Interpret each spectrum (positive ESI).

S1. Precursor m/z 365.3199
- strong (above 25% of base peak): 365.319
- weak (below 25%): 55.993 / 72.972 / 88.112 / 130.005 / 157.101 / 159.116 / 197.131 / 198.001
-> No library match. No formula scored well. Fragments with one fitting formula: 159.116 C12H15+, 157.101 C12H13+, 88.112 C5H14N+. Retention 6.3 min. Energy setting: 22.5.

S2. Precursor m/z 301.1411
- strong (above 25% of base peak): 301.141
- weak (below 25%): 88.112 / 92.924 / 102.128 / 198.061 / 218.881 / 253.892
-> Ion formula C16H22NaO4+; adduct and structure open. Another ion of the same compound would help confirm this. Retention 6.4 min. Energy setting: 22.5.

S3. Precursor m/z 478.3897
- strong (above 25% of base peak): 88.112 [C5H14N+]
-> Ion formula C29H52NO4+; adduct and structure open. Confidence 0.97. Retention 6.4 min. Energy setting: 22.5.

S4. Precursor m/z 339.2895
- strong (above 25% of base peak): 339.289 [C21H39O3+ (precursor)]
- weak (below 25%): 57.034 [C3H5O+] / 57.070 [C4H9+] / 60.081 / 69.070 [C5H9+] / 70.905 / 81.070 [C6H9+] / 83.086 [C6H11+] / 85.101 [C6H13+] / 95.085 [C7H11+] / 97.101 [C7H13+] / 109.101 [C8H13+] / 123.117 [C9H15+] / 133.153 / 135.117 [C10H15+] / 210.263 / 322.318
-> C21H39O3+; most likely C21H40O4 as [M+H-H2O]+. No structure assigned. Class: Glycerolipids. Confidence 0.79. Retention 6.4 min. Energy setting: 22.5.

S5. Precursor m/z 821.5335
- strong (above 25% of base peak): 339.289 [C21H39O3+] / 385.274
-> Tentative composition C46H78O10P+. Retention 6.4 min. Energy setting: 22.5.

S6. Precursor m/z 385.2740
- strong (above 25% of base peak): 385.271 [C25H37O3+ (precursor)]
- weak (below 25%): 67.055 [C5H7+] / 79.054 [C6H7+] / 81.070 [C6H9+] / 88.112 / 91.054 [C7H7+] / 93.070 [C7H9+] / 105.070 [C8H9+] / 107.085 [C8H11+] / 140.181 / 276.327 / 278.871 / 360.913
-> Tentative composition C25H37O3+. Confidence 0.77. Retention 6.4 min. Energy setting: 22.5.
Possible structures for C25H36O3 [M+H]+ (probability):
  Debilisone D, C=CCCC=CC#CC#CCCCCCCCCCCC1CC(CO)OC1=O, p=0.13
  CC1=C(CCC(=CC=CC2=CC(=O)OC2)CO)C2(C)CCCC(C)(C)C2CC1, p=0.04
  something else, p=0.83

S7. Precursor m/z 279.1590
- strong (above 25% of base peak): 149.023 [C8H5O3+]
-> C16H23O4+; most likely C16H22O4 as [M+H]+. No structure assigned. Class: Benzene and substituted derivatives. Confidence 0.72. Retention 6.5 min. Energy setting: 22.5.
Possible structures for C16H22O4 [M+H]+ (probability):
  Dibutyl phthalate, CCCCOC(=O)c1ccccc1C(=O)OCCCC, p=0.44
  Diisobutyl phthalate, CC(C)COC(=O)c1ccccc1C(=O)OCC(C)C, p=0.07
  Butyl isobutyl phthalate, CCCCOC(=O)c1ccccc1C(=O)OCC(C)C, p=0.06
  Octyl hydrogen phthalate, CCCCCCCCOC(=O)c1ccccc1C(=O)O, p=0.04
  something else, p=0.39

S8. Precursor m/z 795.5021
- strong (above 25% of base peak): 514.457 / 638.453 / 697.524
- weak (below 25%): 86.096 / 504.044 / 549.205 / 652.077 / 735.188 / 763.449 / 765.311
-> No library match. No formula scored well. Precursor loses H3PO4 to 697.524. Fragments with one fitting formula: 86.096 C5H12N+. Retention 6.5 min. Energy setting: 22.5.

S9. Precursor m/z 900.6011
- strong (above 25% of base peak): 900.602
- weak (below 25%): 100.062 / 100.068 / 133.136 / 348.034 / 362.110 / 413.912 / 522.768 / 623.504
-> Ion formula C46H87NNaO14+; adduct and structure open. Another ion of the same compound would help confirm this. Retention 6.5 min. Energy setting: 22.5.

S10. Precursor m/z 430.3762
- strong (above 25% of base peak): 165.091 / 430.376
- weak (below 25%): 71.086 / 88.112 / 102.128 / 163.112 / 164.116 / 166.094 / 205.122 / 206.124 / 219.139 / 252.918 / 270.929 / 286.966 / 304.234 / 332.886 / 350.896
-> Ion formula C29H49O2+; adduct and structure open. The selected precursor is its M+1 isotope peak. Retention 6.5 min. Energy setting: 22.5.

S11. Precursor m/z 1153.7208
- strong (above 25% of base peak): 264.268 [C18H34N+] / 520.508
- weak (below 25%): 102.907 / 252.268 [C17H34N+] / 274.091 [C11H16NO7+] / 282.280 [C18H36NO+] / 292.101 [C11H18NO8+] / 300.090 / 502.498 [C34H64NO+] / 682.560 [C40H76NO7+] / 844.606 [C45H84N2O12+•] / 869.270 / 883.547 [C40H83O20+]
-> [M+H]+ of C57H104N2O21; a weak lead is GM3 d18:1/16:0, CCCCCCCCCCCCCC=CC(O)C(COC1OC(CO)C(OC2OC(CO)C(O)C(OC3(C(=O)O)CC(O)C(NC(C)=O)C(C(O)C(O)CO)O3)C2O)C(O)C1O)NC(=O)CCCCCCCCCCCCCCC or something close to it. Class: Sphingolipids. Confidence 0.58. Retention 6.5 min. Energy setting: 22.5.
Possible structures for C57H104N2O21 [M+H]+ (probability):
  GM3 d18:1/16:0, CCCCCCCCCCCCCC=CC(O)C(COC1OC(CO)C(OC2OC(CO)C(O)C(OC3(C(=O)O)CC(O)C(NC(C)=O)C(C(O)C(O)CO)O3)C2O)C(O)C1O)NC(=O)CCCCCCCCCCCCCCC, p=0.58
  something else, p=0.42

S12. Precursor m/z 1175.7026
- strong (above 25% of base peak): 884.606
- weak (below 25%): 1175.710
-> [M+Na]+ of C57H104N2O21; a weak lead is GM3 d18:1/16:0, CCCCCCCCCCCCCC=CC(O)C(COC1OC(CO)C(OC2OC(CO)C(O)C(OC3(C(=O)O)CC(O)C(NC(C)=O)C(C(O)C(O)CO)O3)C2O)C(O)C1O)NC(=O)CCCCCCCCCCCCCCC or something close to it. Class: Sphingolipids. Another ion of the same compound would help confirm this. Confidence 0.53. Retention 6.5 min. Energy setting: 22.5.

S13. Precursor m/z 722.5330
- strong (above 25% of base peak): 184.073 [C5H15NO4P+]
- weak (below 25%): 722.525 [C38H77NO9P+ (precursor)]
-> Tentatively the lipid PC 30:0;O (C38H76NO9P, [M+H]+). Confidence 0.73. Retention 6.5 min. Energy setting: 22.5.

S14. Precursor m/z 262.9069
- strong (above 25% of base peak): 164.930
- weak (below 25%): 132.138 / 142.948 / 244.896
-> Likely inorganic or metal-containing ion. Confidence 0.80. Retention 6.5 min. Energy setting: 22.5.

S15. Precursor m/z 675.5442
- strong (above 25% of base peak): 184.073 [C5H15NO4P+]
-> C37H76N2O6P+; most likely C37H75N2O6P as [M+H]+. No structure assigned. This scan alone may not settle the call. Confidence 0.89. Retention 6.6 min. Energy setting: 22.5.

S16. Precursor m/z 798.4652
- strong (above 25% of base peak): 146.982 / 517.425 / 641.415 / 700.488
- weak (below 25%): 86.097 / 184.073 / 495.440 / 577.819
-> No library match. No formula scored well. Precursor loses H3PO4 to 700.488. Fragments with one fitting formula: 86.097 C5H12N+. Retention 6.6 min. Energy setting: 22.5.

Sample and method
Source: Homo sapiens
Mass spectrometer: Thermo Q Exactive Orbitrap
Time: 24 h
Treatment: desaturase inhibitor
Material: HepG2 cells
Strain: HepG2
Method: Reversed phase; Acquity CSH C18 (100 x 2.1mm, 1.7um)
This injection: variable: SDC_i
Data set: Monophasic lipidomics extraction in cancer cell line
